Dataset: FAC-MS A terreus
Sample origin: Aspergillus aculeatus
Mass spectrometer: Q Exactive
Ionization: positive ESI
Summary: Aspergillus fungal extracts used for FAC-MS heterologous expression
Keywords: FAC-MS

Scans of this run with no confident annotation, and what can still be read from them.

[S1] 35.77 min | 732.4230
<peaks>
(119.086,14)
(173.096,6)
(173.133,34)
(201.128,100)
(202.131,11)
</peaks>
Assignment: Low-mass fragments fit 119.086 C9H11+.

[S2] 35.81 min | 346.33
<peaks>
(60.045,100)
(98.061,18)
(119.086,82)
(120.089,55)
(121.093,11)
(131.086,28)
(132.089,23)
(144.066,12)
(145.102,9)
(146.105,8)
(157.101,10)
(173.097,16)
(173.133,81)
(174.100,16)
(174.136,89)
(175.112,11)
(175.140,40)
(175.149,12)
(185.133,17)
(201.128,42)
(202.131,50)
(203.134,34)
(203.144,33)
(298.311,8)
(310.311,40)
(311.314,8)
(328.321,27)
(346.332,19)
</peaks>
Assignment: Low-mass fragments fit 145.102 C11H13+, 144.066 C6H10NO3+, 131.086 C10H11+, 119.086 C9H11+, 98.061 C5H8NO+, 60.045 C2H6NO+.

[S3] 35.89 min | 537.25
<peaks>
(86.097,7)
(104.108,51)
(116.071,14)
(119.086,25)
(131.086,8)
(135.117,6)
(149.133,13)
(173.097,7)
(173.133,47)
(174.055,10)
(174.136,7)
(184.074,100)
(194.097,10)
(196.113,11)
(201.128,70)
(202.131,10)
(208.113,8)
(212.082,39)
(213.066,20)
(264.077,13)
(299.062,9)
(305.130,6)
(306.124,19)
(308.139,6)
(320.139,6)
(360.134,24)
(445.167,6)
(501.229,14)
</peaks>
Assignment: Low-mass fragments fit 131.086 C10H11+, 119.086 C9H11+, 116.071 C5H10NO2+, 104.108 C5H14NO+, 86.097 C5H12N+. Often a marker: 104.108 (choline); isomers are possible.

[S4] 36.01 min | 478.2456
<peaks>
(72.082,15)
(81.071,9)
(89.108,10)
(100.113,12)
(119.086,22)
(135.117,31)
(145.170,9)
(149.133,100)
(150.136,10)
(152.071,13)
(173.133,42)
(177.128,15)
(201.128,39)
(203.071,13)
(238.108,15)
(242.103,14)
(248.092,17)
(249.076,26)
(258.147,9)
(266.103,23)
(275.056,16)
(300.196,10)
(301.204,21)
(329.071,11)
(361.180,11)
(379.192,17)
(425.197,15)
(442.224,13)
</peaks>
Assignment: Low-mass fragments fit 152.071 C8H10NO2+, 145.170 C8H21N2+, 119.086 C9H11+, 100.113 C6H14N+, 89.108 C4H13N2+, 81.071 C6H9+, 72.082 C4H10N+.

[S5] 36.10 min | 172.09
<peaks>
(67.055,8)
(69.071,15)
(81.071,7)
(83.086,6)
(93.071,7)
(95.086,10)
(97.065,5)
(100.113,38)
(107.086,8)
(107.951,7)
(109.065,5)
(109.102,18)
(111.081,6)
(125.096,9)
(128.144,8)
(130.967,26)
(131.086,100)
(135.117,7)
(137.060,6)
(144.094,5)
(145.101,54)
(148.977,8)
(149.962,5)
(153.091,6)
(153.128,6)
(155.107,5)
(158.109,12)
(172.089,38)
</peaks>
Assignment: Low-mass fragments fit 131.086 C10H11+, 109.102 C8H13+, 107.086 C8H11+, 95.086 C7H11+, 93.071 C7H9+, 83.086 C6H11+, 81.071 C6H9+, 69.071 C5H9+, 67.055 C5H7+.

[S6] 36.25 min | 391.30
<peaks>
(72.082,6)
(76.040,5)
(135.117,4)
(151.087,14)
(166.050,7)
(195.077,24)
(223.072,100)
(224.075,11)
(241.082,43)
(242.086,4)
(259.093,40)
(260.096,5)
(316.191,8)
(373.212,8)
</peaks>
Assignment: Low-mass fragments fit 76.040 C2H6NO2+, 72.082 C4H10N+.

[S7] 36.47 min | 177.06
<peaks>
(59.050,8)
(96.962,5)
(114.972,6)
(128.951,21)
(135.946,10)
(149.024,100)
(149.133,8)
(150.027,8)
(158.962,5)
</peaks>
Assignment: Low-mass fragments fit 59.050 C3H7O+.

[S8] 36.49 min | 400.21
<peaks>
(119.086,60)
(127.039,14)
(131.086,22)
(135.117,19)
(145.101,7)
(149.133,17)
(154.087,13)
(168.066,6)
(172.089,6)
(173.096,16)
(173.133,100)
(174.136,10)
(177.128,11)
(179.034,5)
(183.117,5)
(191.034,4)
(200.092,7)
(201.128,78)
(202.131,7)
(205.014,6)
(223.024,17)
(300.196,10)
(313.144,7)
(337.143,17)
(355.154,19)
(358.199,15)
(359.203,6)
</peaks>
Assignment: Low-mass fragments fit 145.101 C11H13+, 131.086 C10H11+, 127.039 C6H7O3+, 119.086 C9H11+.

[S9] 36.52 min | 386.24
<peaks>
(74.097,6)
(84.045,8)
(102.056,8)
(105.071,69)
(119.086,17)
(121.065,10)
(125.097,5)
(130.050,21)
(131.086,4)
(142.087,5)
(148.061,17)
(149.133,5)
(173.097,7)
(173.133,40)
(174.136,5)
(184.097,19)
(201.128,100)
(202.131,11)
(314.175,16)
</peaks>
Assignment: Low-mass fragments fit 130.050 C5H8NO3+, 125.097 C8H13O+, 121.065 C8H9O+, 119.086 C9H11+, 105.071 C8H9+, 102.056 C4H8NO2+, 84.045 C4H6NO+, 74.097 C4H12N+.

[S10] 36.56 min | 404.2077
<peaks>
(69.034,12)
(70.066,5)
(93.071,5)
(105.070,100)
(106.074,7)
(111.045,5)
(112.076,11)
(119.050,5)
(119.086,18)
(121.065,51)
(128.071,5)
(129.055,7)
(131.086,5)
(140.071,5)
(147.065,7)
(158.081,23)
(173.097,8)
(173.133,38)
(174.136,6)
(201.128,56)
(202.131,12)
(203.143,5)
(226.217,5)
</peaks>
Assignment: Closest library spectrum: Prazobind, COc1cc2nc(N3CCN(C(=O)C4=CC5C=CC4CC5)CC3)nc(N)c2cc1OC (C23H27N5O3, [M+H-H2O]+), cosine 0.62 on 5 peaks; too weak to name it. Low-mass fragments fit 131.086 C10H11+, 129.055 C6H9O3+, 128.071 C6H10NO2+, 121.065 C8H9O+, 119.086 C9H11+, 112.076 C6H10NO+, 105.070 C8H9+, 70.066 C4H8N+, 69.034 C4H5O+.

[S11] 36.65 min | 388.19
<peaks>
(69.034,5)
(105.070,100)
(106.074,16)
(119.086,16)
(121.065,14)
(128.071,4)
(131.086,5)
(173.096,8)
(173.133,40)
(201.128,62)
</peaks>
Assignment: Low-mass fragments fit 131.086 C10H11+, 121.065 C8H9O+, 119.086 C9H11+, 105.070 C8H9+.

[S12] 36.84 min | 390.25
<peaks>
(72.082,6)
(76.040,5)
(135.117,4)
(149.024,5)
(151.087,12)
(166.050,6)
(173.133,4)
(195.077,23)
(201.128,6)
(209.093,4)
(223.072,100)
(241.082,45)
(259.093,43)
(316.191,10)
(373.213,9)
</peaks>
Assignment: Low-mass fragments fit 76.040 C2H6NO2+, 72.082 C4H10N+.

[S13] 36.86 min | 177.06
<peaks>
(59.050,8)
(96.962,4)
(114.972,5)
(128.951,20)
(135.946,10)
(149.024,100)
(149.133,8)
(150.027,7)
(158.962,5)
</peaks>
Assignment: Low-mass fragments fit 59.050 C3H7O+.

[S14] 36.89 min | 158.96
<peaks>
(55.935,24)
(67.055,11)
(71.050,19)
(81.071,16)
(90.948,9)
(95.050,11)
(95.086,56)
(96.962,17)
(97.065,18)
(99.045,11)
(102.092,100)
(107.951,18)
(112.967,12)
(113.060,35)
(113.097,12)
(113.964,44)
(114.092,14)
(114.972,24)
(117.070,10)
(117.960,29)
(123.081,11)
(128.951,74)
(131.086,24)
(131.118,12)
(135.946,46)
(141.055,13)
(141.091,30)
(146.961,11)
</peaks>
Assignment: Unknown.

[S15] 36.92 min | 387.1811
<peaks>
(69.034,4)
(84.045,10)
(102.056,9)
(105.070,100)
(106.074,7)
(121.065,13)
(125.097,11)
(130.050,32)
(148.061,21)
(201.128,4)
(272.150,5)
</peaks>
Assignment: Low-mass fragments fit 130.050 C5H8NO3+, 125.097 C8H13O+, 121.065 C8H9O+, 105.070 C8H9+, 102.056 C4H8NO2+, 84.045 C4H6NO+.

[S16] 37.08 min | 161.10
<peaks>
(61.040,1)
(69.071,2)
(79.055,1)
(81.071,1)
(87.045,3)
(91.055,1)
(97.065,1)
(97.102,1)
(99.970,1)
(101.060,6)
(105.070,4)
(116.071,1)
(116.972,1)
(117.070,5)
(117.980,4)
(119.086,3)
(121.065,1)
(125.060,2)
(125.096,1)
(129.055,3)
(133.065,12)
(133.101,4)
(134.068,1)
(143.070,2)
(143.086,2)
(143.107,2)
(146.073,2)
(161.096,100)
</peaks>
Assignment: Low-mass fragments fit 97.102 C7H13+, 69.071 C5H9+.

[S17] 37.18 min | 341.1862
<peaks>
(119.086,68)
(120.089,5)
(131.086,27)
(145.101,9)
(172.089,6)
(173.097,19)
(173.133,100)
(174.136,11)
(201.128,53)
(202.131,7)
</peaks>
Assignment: Low-mass fragments fit 145.101 C11H13+, 131.086 C10H11+, 119.086 C9H11+.

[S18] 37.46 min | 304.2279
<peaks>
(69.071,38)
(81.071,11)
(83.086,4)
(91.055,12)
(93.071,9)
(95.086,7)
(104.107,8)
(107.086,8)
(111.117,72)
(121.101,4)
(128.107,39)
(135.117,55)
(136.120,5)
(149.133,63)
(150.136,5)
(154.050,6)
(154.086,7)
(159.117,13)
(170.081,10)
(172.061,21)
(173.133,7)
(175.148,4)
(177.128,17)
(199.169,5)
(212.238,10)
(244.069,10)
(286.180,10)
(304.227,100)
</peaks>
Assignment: Low-mass fragments fit 159.117 C12H15+, 121.101 C9H13+, 111.117 C8H15+, 107.086 C8H11+, 104.107 C5H14NO+, 95.086 C7H11+, 93.071 C7H9+, 91.055 C7H7+, 83.086 C6H11+, 81.071 C6H9+, 69.071 C5H9+. Often a marker: 91.055 (benzyl or tropylium); isomers are possible.

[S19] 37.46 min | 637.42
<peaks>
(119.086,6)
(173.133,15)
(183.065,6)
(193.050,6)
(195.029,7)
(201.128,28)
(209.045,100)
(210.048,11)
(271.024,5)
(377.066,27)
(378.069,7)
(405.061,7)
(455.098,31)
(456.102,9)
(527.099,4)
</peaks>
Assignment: Low-mass fragments fit 119.086 C9H11+.
